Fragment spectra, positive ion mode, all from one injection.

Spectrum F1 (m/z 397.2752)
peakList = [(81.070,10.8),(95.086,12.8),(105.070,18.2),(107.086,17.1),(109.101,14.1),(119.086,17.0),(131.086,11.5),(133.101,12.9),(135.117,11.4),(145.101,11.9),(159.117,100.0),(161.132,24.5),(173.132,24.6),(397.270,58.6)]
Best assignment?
Fragments with one fitting formula: 173.132 C13H17+, 161.132 C12H17+, 159.117 C12H15+, 145.101 C11H13+, 135.117 C10H15+, 133.101 C10H13+, 131.086 C10H11+, 119.086 C9H11+, 109.101 C8H13+, 107.086 C8H11+, 105.070 C8H9+, 95.086 C7H11+, 81.070 C6H9+. Tentative formulas, best first: C23H41O3S+, score 0.43. Retention time: 4.8 min.

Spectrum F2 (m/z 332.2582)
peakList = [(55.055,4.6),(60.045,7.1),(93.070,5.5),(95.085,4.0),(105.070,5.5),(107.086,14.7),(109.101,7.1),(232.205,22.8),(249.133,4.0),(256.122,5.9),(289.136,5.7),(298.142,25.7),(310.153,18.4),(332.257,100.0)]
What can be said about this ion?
Best ion formula, uncertain: C21H34NO2+. Retention time: 4.8 min.
Chance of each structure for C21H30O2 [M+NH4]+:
Avarol, CC1=CCCC2C1(C)CCC(C)C2(C)Cc1cc(O)ccc1O 10%
something else 90%
Fragment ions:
m/z 332.257 C21H34NO2+ (precursor)
m/z 232.205 C16H26N+
m/z 109.101 C8H13+
m/z 107.086 C8H11+
m/z 105.070 C8H9+
m/z 95.085 C7H11+
m/z 93.070 C7H9+
m/z 60.045 C2H6NO+
m/z 55.055 C4H7+

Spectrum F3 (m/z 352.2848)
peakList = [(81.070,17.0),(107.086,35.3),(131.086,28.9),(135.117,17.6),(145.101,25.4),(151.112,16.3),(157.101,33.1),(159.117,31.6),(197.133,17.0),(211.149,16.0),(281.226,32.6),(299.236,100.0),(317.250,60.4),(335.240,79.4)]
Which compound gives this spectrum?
Likely formula C21H34O3 ([M+NH4]+, ion C21H38NO3+). Retention time: 4.8 min.
Chance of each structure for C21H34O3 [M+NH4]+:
5alpha-pregnan-3alpha,11beta-diol-20-one, CC(=O)C1CCC2C3CCC4CC(O)CCC4(C)C3C(O)CC12C 14%
CC(=O)C1CCC2C3CC(O)C4CC(O)CCC4(C)C3CCC12C 10%
3alpha,12alpha-Dihydroxy-5beta-pregnan-20-one, CC(=O)C1CCC2C3CCC4CC(O)CCC4(C)C3CC(O)C12C 4%
CC(=O)C1(O)CCC2C3CCC4CC(O)CCC4(C)C3CCC21C 4%
something else 68%
Fragment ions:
m/z 299.236 C21H31O+ loss of 2 H2O + NH3
m/z 281.226 C21H29+ loss of H9NO3
m/z 159.117 C12H15+
m/z 157.101 C12H13+
m/z 151.112 C10H15O+
m/z 145.101 C11H13+
m/z 135.117 C10H15+
m/z 131.086 C10H11+
m/z 107.086 C8H11+
m/z 81.070 C6H9+

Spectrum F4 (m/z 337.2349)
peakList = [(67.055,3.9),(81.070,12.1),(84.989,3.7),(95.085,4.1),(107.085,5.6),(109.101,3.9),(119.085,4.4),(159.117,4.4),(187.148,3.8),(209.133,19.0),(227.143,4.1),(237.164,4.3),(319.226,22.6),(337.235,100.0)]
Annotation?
Likely formula C18H34O4 ([M+Na]+, ion C18H34NaO4+). Retention time: 4.9 min.

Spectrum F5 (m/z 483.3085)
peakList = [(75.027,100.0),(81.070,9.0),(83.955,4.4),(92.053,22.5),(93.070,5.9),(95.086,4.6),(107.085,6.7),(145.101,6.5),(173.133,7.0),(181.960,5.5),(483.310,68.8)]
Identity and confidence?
Best ion formula, uncertain: C30H43O5+. This scan alone may not settle the call. Much of the strong signal is not assigned to this ion. Retention time: 4.9 min.

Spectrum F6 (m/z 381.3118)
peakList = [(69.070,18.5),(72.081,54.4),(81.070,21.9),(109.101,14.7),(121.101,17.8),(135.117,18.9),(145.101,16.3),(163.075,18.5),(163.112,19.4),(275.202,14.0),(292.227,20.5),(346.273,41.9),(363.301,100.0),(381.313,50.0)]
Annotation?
Likely formula C22H40N2O3 ([M+H]+, ion C22H41N2O3+). Retention time: 4.9 min.
Chance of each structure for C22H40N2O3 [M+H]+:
CCCCCC(O)C=CC1CCC(=O)C1CCCCC(=O)NCCCCN (in silico) 10%
something else 90%
Fragment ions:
m/z 381.313 C22H41N2O3+ (precursor)
m/z 363.301 C22H39N2O2+ loss of H2O
m/z 346.273 C22H36NO2+ loss of H2O + NH3
m/z 292.227 C18H30NO2+ loss of C4H11NO
m/z 163.112 C11H15O+
m/z 163.075 C10H11O2+
m/z 145.101 C11H13+
m/z 135.117 C10H15+
m/z 121.101 C9H13+
m/z 109.101 C8H13+
m/z 81.070 C6H9+
m/z 72.081 C4H10N+
m/z 69.070 C5H9+

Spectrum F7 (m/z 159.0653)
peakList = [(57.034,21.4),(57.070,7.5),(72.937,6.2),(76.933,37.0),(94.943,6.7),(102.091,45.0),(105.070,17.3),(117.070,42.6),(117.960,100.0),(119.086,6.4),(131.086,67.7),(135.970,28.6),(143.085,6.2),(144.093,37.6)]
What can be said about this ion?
Likely inorganic or metal-containing ion. This scan alone may not settle the call. Retention time: 4.9 min.

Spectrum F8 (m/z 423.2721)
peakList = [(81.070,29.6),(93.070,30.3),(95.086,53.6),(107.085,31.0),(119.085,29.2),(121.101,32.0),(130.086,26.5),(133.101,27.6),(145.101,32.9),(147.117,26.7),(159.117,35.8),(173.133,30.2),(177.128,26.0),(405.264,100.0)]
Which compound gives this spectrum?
Fragments with one fitting formula: 173.133 C13H17+, 159.117 C12H15+, 147.117 C11H15+, 145.101 C11H13+, 133.101 C10H13+, 130.086 C6H12NO2+, 121.101 C9H13+, 119.085 C9H11+, 107.085 C8H11+, 95.086 C7H11+, 93.070 C7H9+, 81.070 C6H9+. Retention time: 4.9 min.

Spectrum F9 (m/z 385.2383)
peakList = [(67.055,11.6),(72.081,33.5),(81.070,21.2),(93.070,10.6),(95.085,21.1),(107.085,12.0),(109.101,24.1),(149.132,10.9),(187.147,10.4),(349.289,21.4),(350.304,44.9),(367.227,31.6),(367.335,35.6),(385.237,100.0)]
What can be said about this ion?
Ion formula C24H33O4+; adduct and structure open. This scan alone may not settle the call. Retention time: 4.9 min.
Chance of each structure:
Dehydrocholic acid, CC(CCC(=O)O)C1CCC2C3C(=O)CC4CC(=O)CCC4(C)C3CC(=O)C12C as [M+H-H2O]+ 29%
CC(CCC(=O)O)C1CCC2C3C=CC4=CC(=O)C5OC5C4(C)C3CCC12C as [M+H]+ 4%
something else 67%
Fragment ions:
m/z 385.237 C24H33O4+ (precursor)
m/z 367.227 C24H31O3+ loss of H2O
m/z 187.147 C14H19+
m/z 149.132 C11H17+
m/z 109.101 C8H13+
m/z 107.085 C8H11+
m/z 95.085 C7H11+
m/z 93.070 C7H9+
m/z 81.070 C6H9+
m/z 67.055 C5H7+

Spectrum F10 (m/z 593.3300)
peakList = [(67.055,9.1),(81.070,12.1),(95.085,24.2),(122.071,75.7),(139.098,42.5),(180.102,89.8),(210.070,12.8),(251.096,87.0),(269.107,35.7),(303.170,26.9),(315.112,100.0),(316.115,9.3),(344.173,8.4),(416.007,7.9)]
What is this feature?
Fragments with one fitting formula: 139.098 C6H11N4+, 122.071 C6H8N3+, 95.085 C7H11+, 81.070 C6H9+, 67.055 C5H7+. Retention time: 4.9 min.

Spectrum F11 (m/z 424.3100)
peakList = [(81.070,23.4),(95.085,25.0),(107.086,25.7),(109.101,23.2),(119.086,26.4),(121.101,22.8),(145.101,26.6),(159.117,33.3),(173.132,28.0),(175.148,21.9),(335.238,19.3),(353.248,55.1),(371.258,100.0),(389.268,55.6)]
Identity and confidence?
Fragments with one fitting formula: 173.132 C13H17+, 159.117 C12H15+, 145.101 C11H13+, 121.101 C9H13+, 119.086 C9H11+, 109.101 C8H13+, 107.086 C8H11+, 95.085 C7H11+, 81.070 C6H9+. Retention time: 4.9 min.

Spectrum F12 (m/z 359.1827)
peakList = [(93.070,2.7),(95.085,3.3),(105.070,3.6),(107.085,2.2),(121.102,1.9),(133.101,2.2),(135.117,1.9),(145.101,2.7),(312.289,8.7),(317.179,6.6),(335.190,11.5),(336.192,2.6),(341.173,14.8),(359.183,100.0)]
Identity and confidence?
Likely formula C19H28O5 ([M+Na]+, ion C19H28NaO5+). Retention time: 4.9 min.
Fragment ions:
m/z 359.183 C19H28NaO5+ (precursor)
m/z 341.173 C19H26NaO4+ loss of H2O
m/z 145.101 C11H13+
m/z 135.117 C10H15+
m/z 133.101 C10H13+
m/z 121.102 C9H13+
m/z 107.085 C8H11+
m/z 105.070 C8H9+
m/z 95.085 C7H11+
m/z 93.070 C7H9+

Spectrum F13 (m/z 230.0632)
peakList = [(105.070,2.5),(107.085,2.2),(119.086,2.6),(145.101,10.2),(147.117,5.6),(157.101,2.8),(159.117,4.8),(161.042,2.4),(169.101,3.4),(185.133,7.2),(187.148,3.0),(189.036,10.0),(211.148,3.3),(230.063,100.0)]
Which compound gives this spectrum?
Fragments with one fitting formula: 105.070 C8H9+. Retention time: 4.9 min.

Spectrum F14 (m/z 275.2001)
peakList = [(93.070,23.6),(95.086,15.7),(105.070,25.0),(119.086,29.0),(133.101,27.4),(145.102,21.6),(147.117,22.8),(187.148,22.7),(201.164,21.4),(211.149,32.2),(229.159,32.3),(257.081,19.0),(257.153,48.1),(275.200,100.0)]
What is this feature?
Ion formula C18H27O2+; adduct and structure open. Retention time: 5.0 min.
Fragment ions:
m/z 275.200 C18H27O2+ (precursor)
m/z 229.159 C16H21O+ loss of C2H6O
m/z 211.149 C16H19+ loss of C2H8O2
m/z 201.164 C15H21+ loss of C3H6O2
m/z 187.148 C14H19+ loss of C4H8O2
m/z 147.117 C11H15+
m/z 145.102 C11H13+
m/z 133.101 C10H13+
m/z 119.086 C9H11+
m/z 105.070 C8H9+
m/z 95.086 C7H11+
m/z 93.070 C7H9+

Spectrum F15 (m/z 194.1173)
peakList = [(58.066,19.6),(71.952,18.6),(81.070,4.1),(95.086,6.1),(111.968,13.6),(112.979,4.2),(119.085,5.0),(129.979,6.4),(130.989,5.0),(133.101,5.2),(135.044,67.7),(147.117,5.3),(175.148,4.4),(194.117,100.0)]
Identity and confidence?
Likely formula C11H16NO2 ([M]+, ion C11H16NO2+). Retention time: 5.0 min.
Chance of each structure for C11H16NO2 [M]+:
(4-carboxyphenyl)methyl-trimethylazanium, C[N+](C)(C)Cc1ccc(C(=O)O)cc1 48%
(3-carboxyphenyl)methyl-trimethylazanium, C[N+](C)(C)Cc1cccc(C(=O)O)c1 3%
something else 49%
Fragment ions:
m/z 194.117 C11H16NO2+ (precursor)
m/z 135.044 C8H7O2+ loss of C3H9N
m/z 133.101 C10H13+ loss of CH3NO2
m/z 119.085 C9H11+ loss of C2H5NO2
m/z 95.086 C7H11+ loss of C4H5NO2
m/z 81.070 C6H9+
m/z 58.066 C3H8N+

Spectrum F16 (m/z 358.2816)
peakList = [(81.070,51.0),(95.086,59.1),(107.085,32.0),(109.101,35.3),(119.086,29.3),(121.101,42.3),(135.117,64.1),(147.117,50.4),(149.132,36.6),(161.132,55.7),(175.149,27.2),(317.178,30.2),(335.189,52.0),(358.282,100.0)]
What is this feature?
Ion formula C24H37O2+; adduct and structure open. What was isolated is the M+1 isotope of that ion. Retention time: 5.1 min.

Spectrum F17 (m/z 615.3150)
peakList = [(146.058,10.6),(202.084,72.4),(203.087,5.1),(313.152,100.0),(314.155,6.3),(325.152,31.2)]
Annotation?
Likely Urobilinogen, CCC1=C(C)C(Cc2[nH]c(Cc3[nH]c(CC4NC(=O)C(C)=C4CC)c(C)c3CCC(=O)O)c(CCC(=O)O)c2C)NC1=O (C33H44N4O6, [M+Na]+). Class: Tetrapyrroles and derivatives. Retention time: 5.1 min.
Chance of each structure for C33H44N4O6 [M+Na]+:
Urobilinogen, CCC1=C(C)C(Cc2[nH]c(Cc3[nH]c(CC4NC(=O)C(C)=C4CC)c(C)c3CCC(=O)O)c(CCC(=O)O)c2C)NC1=O 73%
CCC1=C(C)C(Cc2[nH]c(Cc3[nH]c(CC4NC(=O)C(CC)=C4C)c(C)c3CCC(=O)O)c(CCC(=O)O)c2C)NC1=O 8%
something else 19%
Fragment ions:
m/z 325.152 C17H22N2NaO3+
m/z 202.084 C10H13NNaO2+
m/z 146.058 C7H9NNaO+

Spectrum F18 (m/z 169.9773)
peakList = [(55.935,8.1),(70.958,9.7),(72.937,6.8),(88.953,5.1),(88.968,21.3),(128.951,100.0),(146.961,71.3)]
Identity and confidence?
Likely inorganic or metal-containing ion. Retention time: 5.1 min.

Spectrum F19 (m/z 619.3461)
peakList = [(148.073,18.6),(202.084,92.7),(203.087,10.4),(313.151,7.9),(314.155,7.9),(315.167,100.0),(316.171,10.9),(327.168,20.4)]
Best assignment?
Likely Stercobilinogen, CCC1C(=O)NC(Cc2[nH]c(Cc3[nH]c(CC4NC(=O)C(C)C4CC)c(C)c3CCC(=O)O)c(CCC(=O)O)c2C)C1C (C33H48N4O6, [M+Na]+). Retention time: 5.2 min.
Chance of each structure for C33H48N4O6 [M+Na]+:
Stercobilinogen, CCC1C(=O)NC(Cc2[nH]c(Cc3[nH]c(CC4NC(=O)C(C)C4CC)c(C)c3CCC(=O)O)c(CCC(=O)O)c2C)C1C 77%
something else 23%
Fragment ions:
m/z 314.155 C22H20NO+
m/z 313.151 C13H21N4O5+
m/z 202.084 C10H13NNaO2+
m/z 148.073 C7H11NNaO+

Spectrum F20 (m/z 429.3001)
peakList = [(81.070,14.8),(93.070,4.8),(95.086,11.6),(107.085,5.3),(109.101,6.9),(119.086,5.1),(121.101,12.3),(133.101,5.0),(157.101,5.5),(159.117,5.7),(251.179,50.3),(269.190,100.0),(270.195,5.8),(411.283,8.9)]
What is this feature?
Likely formula C27H40O4 ([M+H]+, ion C27H41O4+). Retention time: 5.2 min.
Chance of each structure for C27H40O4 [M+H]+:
Neoruscogenin, C=C1CCC2(OC1)OC1CC3C4CC=C5CC(O)CC(O)C5(C)C4CCC3(C)C1C2C 15%
something else 85%
Fragment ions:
m/z 269.190 C19H25O+
m/z 251.179 C19H23+
m/z 159.117 C12H15+
m/z 157.101 C12H13+
m/z 133.101 C10H13+
m/z 121.101 C9H13+
m/z 119.086 C9H11+
m/z 109.101 C8H13+
m/z 107.085 C8H11+
m/z 95.086 C7H11+
m/z 93.070 C7H9+
m/z 81.070 C6H9+

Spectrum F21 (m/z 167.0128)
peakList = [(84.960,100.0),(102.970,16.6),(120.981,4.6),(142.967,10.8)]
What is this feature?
Likely inorganic or metal-containing ion. Retention time: 5.2 min.

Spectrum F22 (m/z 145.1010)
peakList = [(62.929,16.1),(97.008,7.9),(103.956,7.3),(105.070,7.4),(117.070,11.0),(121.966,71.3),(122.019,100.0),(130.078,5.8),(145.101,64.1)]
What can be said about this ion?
Best ion formula, uncertain: C11H13+. May be an in-source fragment. Much of the strong signal is not assigned to this ion. Retention time: 5.2 min.

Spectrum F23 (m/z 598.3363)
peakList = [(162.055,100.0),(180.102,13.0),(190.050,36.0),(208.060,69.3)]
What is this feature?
Tentative formulas, best first: C34H48NO8+, score 0.69. If C34H48NO8+: fragment formulas: 208.060 C10H10NO4+, 190.050 C10H8NO3+, 180.102 C10H14NO2+, 162.055 C9H8NO2+. Retention time: 5.2 min.

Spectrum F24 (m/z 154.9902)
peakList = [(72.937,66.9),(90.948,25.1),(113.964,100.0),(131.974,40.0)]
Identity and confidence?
Likely inorganic or metal-containing ion. Retention time: 5.3 min.

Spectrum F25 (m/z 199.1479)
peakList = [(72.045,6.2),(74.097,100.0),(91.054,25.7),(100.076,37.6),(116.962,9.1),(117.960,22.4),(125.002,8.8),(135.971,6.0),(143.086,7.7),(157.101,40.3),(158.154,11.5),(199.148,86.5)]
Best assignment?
Best ion formula, uncertain: C15H19+. Retention time: 5.3 min.

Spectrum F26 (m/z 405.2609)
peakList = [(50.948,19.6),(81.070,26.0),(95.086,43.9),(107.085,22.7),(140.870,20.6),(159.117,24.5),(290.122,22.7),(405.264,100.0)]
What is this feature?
Best ion formula, uncertain: C22H38NaO5+. This scan alone may not settle the call. Retention time: 5.3 min.
Fragment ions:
m/z 405.264 C22H38NaO5+ (precursor)
m/z 159.117 C12H15+
m/z 107.085 C8H11+
m/z 95.086 C7H11+
m/z 81.070 C6H9+

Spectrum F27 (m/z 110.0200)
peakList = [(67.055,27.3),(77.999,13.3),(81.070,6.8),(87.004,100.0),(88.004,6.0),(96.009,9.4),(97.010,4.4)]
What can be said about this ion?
Unknown. Retention time: 5.3 min.

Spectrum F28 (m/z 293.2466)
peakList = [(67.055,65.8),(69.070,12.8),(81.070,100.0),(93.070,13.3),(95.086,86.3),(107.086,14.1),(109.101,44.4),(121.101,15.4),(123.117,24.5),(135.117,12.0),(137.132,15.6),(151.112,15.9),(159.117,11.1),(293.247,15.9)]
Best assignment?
Tentatively the lipid FA 18:3 methyl ester (C19H32O2, [M+H]+). Retention time: 5.4 min.
Fragment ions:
m/z 293.247 C19H33O2+ (precursor)
m/z 159.117 C12H15+
m/z 151.112 C10H15O+
m/z 137.132 C10H17+
m/z 135.117 C10H15+
m/z 123.117 C9H15+
m/z 121.101 C9H13+
m/z 109.101 C8H13+
m/z 107.086 C8H11+
m/z 95.086 C7H11+
m/z 93.070 C7H9+
m/z 81.070 C6H9+
m/z 69.070 C5H9+
m/z 67.055 C5H7+

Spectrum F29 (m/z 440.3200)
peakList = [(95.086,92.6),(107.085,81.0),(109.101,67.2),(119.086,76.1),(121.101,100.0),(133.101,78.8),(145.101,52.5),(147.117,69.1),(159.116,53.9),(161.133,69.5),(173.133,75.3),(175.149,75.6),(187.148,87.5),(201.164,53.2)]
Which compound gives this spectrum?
Fragments with one fitting formula: 173.133 C13H17+, 161.133 C12H17+, 147.117 C11H15+, 145.101 C11H13+, 133.101 C10H13+, 121.101 C9H13+, 119.086 C9H11+, 109.101 C8H13+, 107.085 C8H11+, 95.086 C7H11+. Tentative formulas, best first: C25H46NO3S+, score 0.36; C21H46NO8+, score 0.10. Retention time: 5.4 min.

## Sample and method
Species: Mus musculus
Mass spectrometer: Q Exactive
This injection: strain: C57BL/6N; latitude and longitude as deposited: 42.06 N, 87.67 W; time: pre sleep deprivation; material: stool; treatment: BBS (control); extract: methanol-water (1:1); method: C18 reverse phase, positive mode, Q Exactive; sleep: sleep deprivation
Study: ONR Primary - Stool
